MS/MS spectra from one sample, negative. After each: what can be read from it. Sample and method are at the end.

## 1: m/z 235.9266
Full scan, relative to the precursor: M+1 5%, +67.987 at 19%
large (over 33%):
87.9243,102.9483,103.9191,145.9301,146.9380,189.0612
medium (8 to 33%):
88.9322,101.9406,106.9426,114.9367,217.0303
Likely inorganic or metal-containing ion. Retention time: 0.3 min. CE 40.

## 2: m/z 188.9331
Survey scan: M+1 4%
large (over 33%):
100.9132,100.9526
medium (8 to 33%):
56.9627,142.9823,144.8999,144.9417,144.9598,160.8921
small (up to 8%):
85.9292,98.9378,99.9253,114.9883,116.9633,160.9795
Likely inorganic or metal-containing ion. Retention time: 0.3 min. CE 40.

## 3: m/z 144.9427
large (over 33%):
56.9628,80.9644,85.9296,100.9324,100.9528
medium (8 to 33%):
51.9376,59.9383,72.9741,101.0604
Likely inorganic or metal-containing ion. The spectrum may be mixed. Retention time: 0.3 min. CE 40.

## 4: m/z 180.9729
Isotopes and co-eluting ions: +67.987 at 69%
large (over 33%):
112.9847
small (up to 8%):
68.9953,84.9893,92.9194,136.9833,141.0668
Likely inorganic or metal-containing ion. This scan alone may not settle the call. Retention time: 0.4 min. CE 40.

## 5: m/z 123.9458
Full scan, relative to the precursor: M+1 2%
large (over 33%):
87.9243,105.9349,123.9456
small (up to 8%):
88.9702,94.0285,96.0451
Likely inorganic or metal-containing ion. Retention time: 0.4 min. CE 40.

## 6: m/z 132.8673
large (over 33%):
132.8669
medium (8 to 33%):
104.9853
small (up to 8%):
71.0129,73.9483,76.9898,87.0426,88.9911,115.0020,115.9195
No formula scored well. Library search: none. The spectrum may be mixed. Retention time: 0.3 min. CE 40.

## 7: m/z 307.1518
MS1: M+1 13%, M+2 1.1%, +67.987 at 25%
large (over 33%):
145.0975 [C6H13N2O2- from *NCCCCC(N)C(=O)O]
medium (8 to 33%):
217.1192 [C9H17N2O4- from *C(O)C(=O)CNCCCCC(N)C(=O)O],307.1516 [precursor]
small (up to 8%):
71.0129,78.9580,101.0235 [C4H5O3-],157.0975,187.1087,238.8795,239.1010 [C11H15N2O4- (CH8O3 lost)],260.8820
Likely fructosyl-lysine, NC(CCCCNCC(=O)C(O)C(O)C(O)CO)C(=O)O (C12H24N2O7, [M-H]-). Likely class: Carboxylic acids and derivatives. Retention time: 0.4 min. CE 40.
Ranked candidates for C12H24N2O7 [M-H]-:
  fructosyl-lysine, NC(CCCCNCC(=O)C(O)C(O)C(O)CO)C(=O)O (0.84)
  other (0.16)

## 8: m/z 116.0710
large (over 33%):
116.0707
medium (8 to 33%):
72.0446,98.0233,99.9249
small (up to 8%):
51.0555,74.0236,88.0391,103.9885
Ion C5H10NO2-, likely [M-H]- of C5H11NO2; structure open. The spectrum may be mixed. Retention time: 0.4 min. CE 40.

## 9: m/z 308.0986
large (over 33%):
145.0976,146.1008,154.0616 [C6H8N3O2-]
medium (8 to 33%):
104.0343 [C3H6NO3-],113.0351 [C4H5N2O2-],131.0455 [C4H7N2O3-],137.0347 [C6H5N2O2-],218.1224
small (up to 8%):
72.0083,78.9582,93.0449 [C5H5N2-],101.0237 [C4H5O3-],110.0720,114.0184 [C4H4NO3-],136.0515,154.0130 [C6H4NO4-],172.0236,217.1191
Tentative composition C12H14N5O5-. The spectrum may be mixed. Retention time: 0.4 min. CE 40.
Ranked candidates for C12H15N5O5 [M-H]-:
  NC1CC(=O)N(CC(=O)NC(Cc2cnc[nH]2)C(=O)O)C1=O (in silico) (0.08)
  CN1C(=O)CC(C(=O)NC(Cc2cnc[nH]2)C(=O)O)NC1=O (0.08)
  other (0.84)

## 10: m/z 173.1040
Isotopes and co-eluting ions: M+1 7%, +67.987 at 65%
large (over 33%):
131.0817 [C5H11N2O2- (CH2N2 lost)]
medium (8 to 33%):
173.1039 [precursor]
small (up to 8%):
156.0774 [C6H10N3O2- (NH3 lost)]
Tentatively Arginine, NC(N)=NCCCC(N)C(=O)O (C6H14N4O2, [M-H]-). Likely class: Carboxylic acids and derivatives. Retention time: 0.4 min. CE 40.
Ranked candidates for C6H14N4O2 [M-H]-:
  Arginine, NC(N)=NCCCC(N)C(=O)O (0.55)
  other (0.45)

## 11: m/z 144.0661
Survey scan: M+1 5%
large (over 33%):
100.0758 [C5H10NO- (CO2 lost)],144.0650 [precursor]
medium (8 to 33%):
61.0607
Ion C6H10NO3-, likely [M-H]- of C6H11NO3; structure open. This scan alone may not settle the call. Retention time: 0.4 min. CE 40.
Ranked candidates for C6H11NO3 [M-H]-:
  4-acetamidobutanoate, CC(=O)NCCCC(=O)O (0.14)
  other (0.86)

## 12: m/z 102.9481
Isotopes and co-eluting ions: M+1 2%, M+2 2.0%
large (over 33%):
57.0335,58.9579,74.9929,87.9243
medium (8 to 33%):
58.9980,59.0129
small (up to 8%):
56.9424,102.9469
Losses from the precursor: CO2 to 58.9579. No formula scored well. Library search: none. Retention time: 0.3 min. CE 40.

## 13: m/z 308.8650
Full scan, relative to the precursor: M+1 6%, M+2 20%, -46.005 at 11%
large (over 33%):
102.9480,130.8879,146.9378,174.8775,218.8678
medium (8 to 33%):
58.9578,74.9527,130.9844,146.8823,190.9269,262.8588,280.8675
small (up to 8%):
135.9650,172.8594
Likely inorganic or metal-containing ion. Retention time: 0.3 min. CE 40.

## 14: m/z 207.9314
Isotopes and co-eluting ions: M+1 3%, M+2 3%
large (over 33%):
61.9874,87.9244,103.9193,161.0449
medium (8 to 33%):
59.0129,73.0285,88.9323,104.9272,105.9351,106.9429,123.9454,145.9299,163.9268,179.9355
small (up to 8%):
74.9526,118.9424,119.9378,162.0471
Likely inorganic or metal-containing ion. Retention time: 0.3 min. CE 40.

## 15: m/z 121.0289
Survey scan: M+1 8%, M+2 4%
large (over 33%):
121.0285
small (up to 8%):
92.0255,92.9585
Ion C7H5O2-, likely [M-H]- of C7H6O2; structure open. This scan alone may not settle the call. Retention time: 0.3 min. CE 40.
Ranked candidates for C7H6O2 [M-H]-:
  2-Hydroxybenzaldehyde, O=Cc1ccccc1O (0.29)
  4-hydroxybenzaldehyde, O=Cc1ccc(O)cc1 (0.08)
  3-Hydroxybenzaldehyde, O=Cc1cccc(O)c1 (0.06)
  other (0.57)

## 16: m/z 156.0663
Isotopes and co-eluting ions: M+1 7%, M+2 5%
large (over 33%):
156.0659 [precursor]
medium (8 to 33%):
57.0418,82.0651 [C5H8N- (C2H2O3 lost)],114.0558 [C5H8NO2- (C2H2O lost)],132.1147
Ion C7H10NO3-, likely [M-H]- of C7H11NO3; structure open. Retention time: 0.3 min. CE 40.
Ranked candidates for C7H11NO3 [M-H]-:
  N-acetylproline, CC(=O)N1CCCC1C(=O)O (0.14)
  O=C(O)CCN1C=COCC1 (in silico) (0.09)
  other (0.77)

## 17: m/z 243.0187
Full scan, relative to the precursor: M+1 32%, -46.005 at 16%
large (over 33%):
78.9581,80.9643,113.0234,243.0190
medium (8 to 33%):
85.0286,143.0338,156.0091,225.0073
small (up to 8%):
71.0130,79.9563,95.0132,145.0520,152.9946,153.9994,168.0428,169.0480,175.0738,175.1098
Losses from the precursor: H2O to 225.0073, C6H10O5 to 80.9643. By mass alone: 113.0234 C5H5O3-, 85.0286 C4H5O2-. No formula scored well. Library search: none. Retention time: 0.4 min. CE 40.

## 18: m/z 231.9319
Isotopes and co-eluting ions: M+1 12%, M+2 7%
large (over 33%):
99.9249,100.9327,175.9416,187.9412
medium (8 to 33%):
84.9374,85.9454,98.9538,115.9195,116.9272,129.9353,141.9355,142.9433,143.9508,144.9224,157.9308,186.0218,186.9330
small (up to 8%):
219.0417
Likely inorganic or metal-containing ion. Retention time: 0.3 min. CE 40.

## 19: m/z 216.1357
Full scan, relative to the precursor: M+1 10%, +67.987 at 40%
large (over 33%):
172.1447 [C8H18N3O- (CO2 lost)],216.1347 [precursor]
medium (8 to 33%):
145.0970 [C6H13N2O2- (C3H5NO lost)]
small (up to 8%):
59.0128 [C2H3O2-],71.0126 [C3H3O2-],77.0377 [C6H5-],87.0555 [C3H7N2O-],88.0393 [C3H6NO2-],112.8401,146.0997,148.1051,155.1178 [C8H15N2O- (CH3NO2 lost)],156.1134 [C7H14N3O- (C2H4O2 lost)]
[M-H]- of C9H19N3O3; probably Ala-Lys, CC(N)C(=O)NC(CCCCN)C(=O)O or a near isomer. Likely class: Carboxylic acids and derivatives. Retention time: 0.4 min. CE 40.
Ranked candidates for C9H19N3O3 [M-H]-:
  Ala-Lys, CC(N)C(=O)NC(CCCCN)C(=O)O (0.76)
  other (0.24)

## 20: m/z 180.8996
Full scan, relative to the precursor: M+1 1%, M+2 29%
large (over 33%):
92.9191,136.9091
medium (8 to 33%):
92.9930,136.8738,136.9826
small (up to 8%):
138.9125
Likely inorganic or metal-containing ion. Retention time: 0.3 min. CE 40.

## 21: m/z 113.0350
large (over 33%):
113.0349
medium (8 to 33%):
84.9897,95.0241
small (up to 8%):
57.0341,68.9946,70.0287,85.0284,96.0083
Tentative composition C4H5N2O2-. May be an in-source fragment. The spectrum may be mixed. Retention time: 0.4 min. CE 40.

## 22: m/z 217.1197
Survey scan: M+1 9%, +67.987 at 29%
large (over 33%):
145.0974 [C6H13N2O2- (C3H4O2 lost)]
medium (8 to 33%):
96.9592
small (up to 8%):
157.0979 [C7H13N2O2- (C2H4O2 lost)],187.1082,217.1220
Ion C9H17N2O4-, likely [M-H]- of C9H18N2O4; structure open. Retention time: 0.4 min. CE 40.
Ranked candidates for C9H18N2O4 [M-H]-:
  N(6)-(2-carboxyethyl)lysine, NC(CCCCNCCC(=O)O)C(=O)O (0.14)
  other (0.86)

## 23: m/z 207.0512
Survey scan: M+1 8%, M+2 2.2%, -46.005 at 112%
large (over 33%):
73.0285 [C3H5O2-],118.9920,161.0449 [C6H9O5- (CH2O2 lost)],162.9825
medium (8 to 33%):
59.0128 [C2H3O2-],75.0024
small (up to 8%):
61.9874,133.0496 [C5H9O4- (C2H2O3 lost)],162.8851,183.8968
Tentative composition C7H11O7-. Retention time: 0.3 min. CE 40.

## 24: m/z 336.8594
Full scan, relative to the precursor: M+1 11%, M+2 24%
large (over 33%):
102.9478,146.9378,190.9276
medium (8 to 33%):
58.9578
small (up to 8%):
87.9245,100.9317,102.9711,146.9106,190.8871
Likely inorganic or metal-containing ion. Retention time: 0.3 min. CE 40.

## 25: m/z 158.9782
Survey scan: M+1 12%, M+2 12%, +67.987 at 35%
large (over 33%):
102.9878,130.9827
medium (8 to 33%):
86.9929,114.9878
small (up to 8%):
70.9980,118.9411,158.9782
Reads as magnesium adduct ion (MgC3H3O6-). Retention time: 0.4 min. CE 40.
